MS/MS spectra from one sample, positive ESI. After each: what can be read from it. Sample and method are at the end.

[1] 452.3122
picco 280.297: 1.000 = C19H38N+
picco 298.307: 0.171 = C19H40NO+
picco 281.297: 0.144
picco 155.005: 0.073
picco 378.271: 0.070
picco 434.297: 0.049
Probably LPE O-17:1, C22H46NO6P, as [M+H]+. tR 424 s.

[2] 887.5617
picco 627.533: 1.000 = C41H71O4+
picco 629.550: 0.457 = C41H73O4+
picco 628.536: 0.269
picco 283.018: 0.195
picco 341.307: 0.161 = C21H41O3+
picco 627.609: 0.105 = C43H79O2+
picco 887.562: 0.097 = C47H84O13P+ precursor
picco 631.563: 0.085 = C41H75O4+
picco 184.066: 0.085
picco 604.529: 0.085
Probably PI 38:4, C47H83O13P, as [M+H]+. tR 425 s.

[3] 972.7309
picco 630.616: 1.000 = C42H80NO2+
picco 631.618: 0.490
picco 955.733: 0.189
picco 264.264: 0.178
picco 954.775: 0.124
picco 954.728: 0.108 = C54H100NO12+ loss of H2O
picco 509.379: 0.107
picco 508.373: 0.093
picco 612.602: 0.091 = C42H78NO+
picco 832.565: 0.089
Probably Hex2Cer 42:2;O2, C54H101NO13, as [M+H]+. tR 426 s.

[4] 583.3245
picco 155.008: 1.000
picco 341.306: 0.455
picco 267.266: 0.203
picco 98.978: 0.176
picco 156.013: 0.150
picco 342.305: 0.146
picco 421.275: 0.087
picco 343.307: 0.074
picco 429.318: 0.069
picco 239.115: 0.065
Tentative composition C27H52O11P+. Much of the strong signal is not assigned to this ion. tR 427 s.

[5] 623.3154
picco 623.319: 1.000 = C27H53NaO12P+ precursor
picco 341.303: 0.834 = C21H41O3+
picco 443.250: 0.623 = C21H41NaO6P+
picco 283.018: 0.539
picco 265.006: 0.258
picco 342.305: 0.194
picco 540.007: 0.179
picco 461.266: 0.154
picco 381.293: 0.129
picco 444.258: 0.123
A weak lead: LPI 18:0, C27H53O12P, [M+Na]+. tR 427 s.

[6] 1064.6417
picco 464.312: 1.000
picco 465.316: 0.256
picco 466.324: 0.123
picco 292.299: 0.075 = C20H38N+
picco 341.295: 0.065
picco 948.811: 0.061
picco 465.388: 0.060
picco 605.556: 0.060
picco 929.477: 0.057
picco 639.265: 0.056
Tentative composition C52H101KNO14P2+. This ion alone may not settle the call. tR 427 s.

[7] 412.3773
picco 255.229: 1.000 = C16H31O2+
picco 312.288: 0.644 = C19H38NO2+
picco 412.380: 0.198 = C25H50NO3+ precursor
picco 313.293: 0.160
picco 102.086: 0.159
picco 256.233: 0.095
picco 119.079: 0.046
picco 123.111: 0.036
picco 339.217: 0.032
Tentative composition C25H50NO3+. A better scan would help confirm this. tR 429 s.

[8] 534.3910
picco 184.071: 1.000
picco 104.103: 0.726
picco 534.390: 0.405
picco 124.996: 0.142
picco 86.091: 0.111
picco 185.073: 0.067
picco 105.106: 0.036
Composition C28H57NO6P+; not identified further. A better scan would help confirm this. Much of the strong signal is not assigned to this ion. tR 431 s.

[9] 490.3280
picco 318.314: 1.000 = C22H40N+
picco 336.325: 0.486 = C22H42NO+
picco 319.318: 0.132
picco 490.326: 0.118 = C25H49NO6P+ precursor
picco 337.326: 0.099
picco 472.313: 0.097
picco 155.006: 0.097
picco 416.287: 0.073
picco 161.134: 0.040
picco 98.978: 0.035
A weak lead: LPE O-20:3, C25H48NO6P, [M+H]+. A better scan would help confirm this. tR 432 s.

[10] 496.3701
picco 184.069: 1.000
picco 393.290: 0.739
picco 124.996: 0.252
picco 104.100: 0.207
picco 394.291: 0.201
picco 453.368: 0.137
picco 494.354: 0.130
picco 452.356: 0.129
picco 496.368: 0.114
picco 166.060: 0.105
Composition C25H55NO6P+; not identified further. A better scan would help confirm this. tR 433 s.

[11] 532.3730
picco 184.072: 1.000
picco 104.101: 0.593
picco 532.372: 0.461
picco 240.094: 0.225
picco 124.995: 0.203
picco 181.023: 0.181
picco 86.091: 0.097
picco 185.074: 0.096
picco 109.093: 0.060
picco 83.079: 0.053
A weak lead: LPC O-20:3, C28H54NO6P, [M+H]+. tR 434 s.

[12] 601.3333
picco 341.302: 1.000 = C21H41O3+
picco 342.307: 0.351
picco 155.008: 0.111
picco 219.132: 0.109
picco 184.076: 0.070
picco 286.302: 0.062
picco 261.035: 0.062
picco 173.020: 0.061 = C3H10O6P+
picco 335.068: 0.056
picco 267.262: 0.044
Probably LPI 18:0, C27H53O12P, as [M+H]+. A better scan would help confirm this. tR 435 s.

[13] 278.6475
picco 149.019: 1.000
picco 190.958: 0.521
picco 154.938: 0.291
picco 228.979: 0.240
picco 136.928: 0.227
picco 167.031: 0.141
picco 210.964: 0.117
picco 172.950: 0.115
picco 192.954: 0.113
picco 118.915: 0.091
Likely inorganic or metal-containing ion. tR 439 s.

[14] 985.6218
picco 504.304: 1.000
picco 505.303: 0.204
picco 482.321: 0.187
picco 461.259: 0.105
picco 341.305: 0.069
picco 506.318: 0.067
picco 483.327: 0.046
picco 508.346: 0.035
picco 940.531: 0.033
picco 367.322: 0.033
Tentative composition C46H96N2NaO14P2+. tR 439 s.

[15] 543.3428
picco 487.277: 1.000 = C20H44N2O9P+ loss of C4H8
picco 104.101: 0.231
picco 543.341: 0.164 = C24H52N2O9P+ precursor
picco 488.281: 0.154
picco 341.303: 0.085 = C21H41O3+
picco 146.977: 0.067
picco 506.362: 0.042
picco 513.801: 0.031
Probably LPS 18:0, C24H48NO9P, as [M+NH4]+. This ion alone may not settle the call. tR 442 s.

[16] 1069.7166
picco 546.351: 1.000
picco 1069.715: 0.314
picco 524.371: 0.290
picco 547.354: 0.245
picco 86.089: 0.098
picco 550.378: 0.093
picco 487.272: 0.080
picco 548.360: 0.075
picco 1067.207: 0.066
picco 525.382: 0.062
Tentative composition C52H108N2NaO14P2+. A better scan would help confirm this. Much of the strong signal is not assigned to this ion. tR 443 s.

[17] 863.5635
picco 603.535: 1.000 = C39H71O4+
picco 605.549: 0.641 = C39H73O4+
picco 604.541: 0.298
picco 184.073: 0.192
picco 207.996: 0.153
picco 606.553: 0.150
picco 546.348: 0.146
picco 382.202: 0.136
picco 487.288: 0.121 = C25H43O9+
picco 695.448: 0.116 = C35H68O11P+
Probably PI 36:2, C45H83O13P, as [M+H]+. tR 445 s.

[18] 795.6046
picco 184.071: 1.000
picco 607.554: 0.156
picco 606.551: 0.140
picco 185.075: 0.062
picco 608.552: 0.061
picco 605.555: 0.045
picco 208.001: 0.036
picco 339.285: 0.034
A weak lead: PC O-38:5, C46H84NO7P, [M+H]+. What was isolated is the M+1 isotope of that ion. tR 446 s.

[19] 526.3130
picco 341.303: 1.000 = C21H41O3+
picco 184.070: 0.503
picco 342.308: 0.190
picco 354.299: 0.110 = C21H40NO3+
picco 173.018: 0.104
picco 104.102: 0.091
picco 155.007: 0.086
picco 98.979: 0.071
picco 185.076: 0.061
picco 355.302: 0.041
A weak lead: LPS 18:0, C24H48NO9P, [M+H]+. A better scan would help confirm this. tR 447 s.

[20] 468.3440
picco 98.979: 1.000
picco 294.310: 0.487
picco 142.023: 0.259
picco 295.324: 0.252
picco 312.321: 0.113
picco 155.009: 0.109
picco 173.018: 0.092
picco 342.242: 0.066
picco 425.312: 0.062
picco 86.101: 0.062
Composition C23H51NO6P+; not identified further. A better scan would help confirm this. Much of the strong signal is not assigned to this ion. tR 450 s.

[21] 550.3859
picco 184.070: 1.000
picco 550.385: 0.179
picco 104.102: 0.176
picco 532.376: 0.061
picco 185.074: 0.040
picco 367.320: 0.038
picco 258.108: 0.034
Composition C28H57NO7P+; not identified further. A better scan would help confirm this. tR 450 s.

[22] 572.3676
picco 513.295: 1.000 = C25H47NaO7P+ loss of C3H9N
picco 146.980: 0.373 = C2H5NaO4P+
picco 104.102: 0.242
picco 514.298: 0.233
picco 367.319: 0.128
picco 483.242: 0.115
picco 465.243: 0.105
picco 572.367: 0.090 = C28H56NNaO7P+ precursor
picco 484.247: 0.089
picco 125.003: 0.083
A weak lead: LPC 20:1, C28H56NO7P, [M+Na]+. tR 450 s.

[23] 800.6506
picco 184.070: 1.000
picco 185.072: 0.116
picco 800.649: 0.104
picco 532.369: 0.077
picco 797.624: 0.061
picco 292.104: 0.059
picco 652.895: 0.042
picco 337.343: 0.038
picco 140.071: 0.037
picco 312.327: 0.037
Tentative composition C46H91NO7P+. tR 451 s.

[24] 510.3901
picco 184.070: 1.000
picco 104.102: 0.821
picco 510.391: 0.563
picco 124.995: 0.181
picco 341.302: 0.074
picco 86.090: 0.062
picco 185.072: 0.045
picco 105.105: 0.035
Composition C26H57NO6P+; not identified further. A better scan would help confirm this. Much of the strong signal is not assigned to this ion. tR 452 s.

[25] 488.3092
picco 445.268: 1.000 = C21H43NaO6P+ loss of C2H5N
picco 176.989: 0.320
picco 446.274: 0.165
picco 190.961: 0.094
picco 228.974: 0.085
picco 461.228: 0.081
picco 447.275: 0.068
picco 365.304: 0.066
picco 120.959: 0.057
picco 215.991: 0.053
A weak lead: LPE O-18:1, C23H48NO6P, [M+Na]+. tR 453 s.

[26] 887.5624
picco 627.532: 1.000 = C41H71O4+
picco 629.548: 0.419 = C41H73O4+
picco 628.539: 0.405
picco 341.304: 0.326 = C21H41O3+
picco 283.021: 0.201
picco 630.548: 0.147
picco 204.083: 0.120
picco 184.071: 0.118
picco 203.180: 0.112 = C15H23+
picco 342.305: 0.083
A weak lead: PI 38:4, C47H83O13P, [M+H]+. tR 455 s.

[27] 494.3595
picco 320.328: 1.000 = C22H42N+
picco 321.335: 0.394
picco 155.007: 0.242
picco 418.313: 0.183
picco 338.340: 0.168 = C22H44NO+
picco 339.341: 0.113
picco 492.340: 0.111
picco 177.036: 0.100
picco 142.020: 0.099
picco 95.080: 0.091
Tentative composition C25H53NO6P+. A better scan would help confirm this. tR 458 s.

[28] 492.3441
picco 320.330: 1.000 = C22H42N+
picco 338.340: 0.335 = C22H44NO+
picco 321.332: 0.251
picco 492.342: 0.081 = C25H51NO6P+ precursor
picco 418.310: 0.075 = C22H45NO4P+ loss of C3H6O2
picco 339.343: 0.069
picco 155.007: 0.066
picco 474.333: 0.036
picco 98.980: 0.032
Probably LPE O-20:2, C25H50NO6P, as [M+H]+. tR 459 s.

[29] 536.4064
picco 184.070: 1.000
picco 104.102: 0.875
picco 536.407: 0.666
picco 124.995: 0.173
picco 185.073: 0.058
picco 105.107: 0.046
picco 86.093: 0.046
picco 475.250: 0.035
Composition C28H59NO6P+; not identified further. A better scan would help confirm this. Much of the strong signal is not assigned to this ion. tR 459 s.

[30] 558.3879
picco 499.315: 1.000 = C25H49NaO6P+ loss of C3H9N
picco 558.388: 0.144 = C28H58NNaO6P+ precursor
picco 104.108: 0.130 = C5H14NO+
picco 500.320: 0.119
picco 477.226: 0.094
picco 355.316: 0.070 = C22H43O3+
picco 137.133: 0.064 = C10H17+
picco 173.074: 0.057
picco 263.128: 0.056
picco 123.074: 0.053
Tentative composition C28H58NNaO6P+. tR 460 s.

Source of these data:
Organism: Homo sapiens
Mass spectrometer: maXis
Clinical group: cystic fibrosis
Extract: ethyl acetate and methanol
Method: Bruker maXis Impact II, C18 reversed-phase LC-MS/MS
Material: sputum
Study: Longitudinal CF Sputum Samples
